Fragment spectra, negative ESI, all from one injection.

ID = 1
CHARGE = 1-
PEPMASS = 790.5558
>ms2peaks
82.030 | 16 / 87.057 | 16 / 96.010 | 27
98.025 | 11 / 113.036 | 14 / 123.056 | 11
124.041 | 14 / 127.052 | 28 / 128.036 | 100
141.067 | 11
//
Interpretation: No confident match or formula. The spectrum may be mixed. Observed at 585 s. Collision energy 40.

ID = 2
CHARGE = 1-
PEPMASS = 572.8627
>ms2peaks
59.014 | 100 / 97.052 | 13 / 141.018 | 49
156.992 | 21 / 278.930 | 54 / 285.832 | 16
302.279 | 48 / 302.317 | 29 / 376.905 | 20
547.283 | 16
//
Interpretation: Unassigned. The spectrum may be mixed. Observed at 85 s. Collision energy 40.

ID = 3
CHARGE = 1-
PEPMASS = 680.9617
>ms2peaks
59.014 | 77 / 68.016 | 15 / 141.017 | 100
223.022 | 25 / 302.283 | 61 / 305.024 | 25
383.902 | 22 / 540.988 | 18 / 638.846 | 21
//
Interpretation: Reads as salt cluster ion (C14H24O18PNa4K2-). Observed at 83 s. Collision energy 40.

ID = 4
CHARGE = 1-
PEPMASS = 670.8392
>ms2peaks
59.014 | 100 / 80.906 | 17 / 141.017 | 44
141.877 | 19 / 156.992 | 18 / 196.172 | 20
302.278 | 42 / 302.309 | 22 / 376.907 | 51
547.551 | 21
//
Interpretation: Reads as salt cluster ion (C10H4O10ClF12Na2K2-). Observed at 85 s. Collision energy 40.

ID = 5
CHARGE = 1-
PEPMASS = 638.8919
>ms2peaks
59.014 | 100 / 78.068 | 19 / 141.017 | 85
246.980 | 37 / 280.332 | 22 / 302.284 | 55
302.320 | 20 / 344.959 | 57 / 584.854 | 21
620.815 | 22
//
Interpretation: Reads as salt cluster ion (C10H12O18ClNa8-). Observed at 84 s. Collision energy 40.

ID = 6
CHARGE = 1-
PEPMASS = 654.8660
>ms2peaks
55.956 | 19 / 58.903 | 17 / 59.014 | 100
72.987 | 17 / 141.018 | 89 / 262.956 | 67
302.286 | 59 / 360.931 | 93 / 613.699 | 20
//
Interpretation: Reads as salt cluster ion (C10H12O18ClNa7K-). Observed at 85 s. Collision energy 40.

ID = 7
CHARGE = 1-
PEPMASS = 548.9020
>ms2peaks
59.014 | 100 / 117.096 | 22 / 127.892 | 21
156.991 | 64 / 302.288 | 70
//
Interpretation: Reads as salt cluster ion (C6H8O14F6P2Na3-). The spectrum may be mixed. Observed at 84 s. Collision energy 40.

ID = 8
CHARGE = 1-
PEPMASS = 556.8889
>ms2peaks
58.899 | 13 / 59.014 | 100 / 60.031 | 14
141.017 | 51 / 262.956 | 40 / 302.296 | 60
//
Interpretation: Reads as salt cluster ion (C8H7O14ClF3Na6-). Observed at 84 s. Collision energy 40.

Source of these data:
Acquired on: Thermo Q Exactive HF hybrid Orbitrap
This injection: run type: pooled QC; chromatography: Reversed phase; Thermo Hypersil GOLD aQ (100 x 2.1mm,1.9um); material: Brain cortex
Dataset: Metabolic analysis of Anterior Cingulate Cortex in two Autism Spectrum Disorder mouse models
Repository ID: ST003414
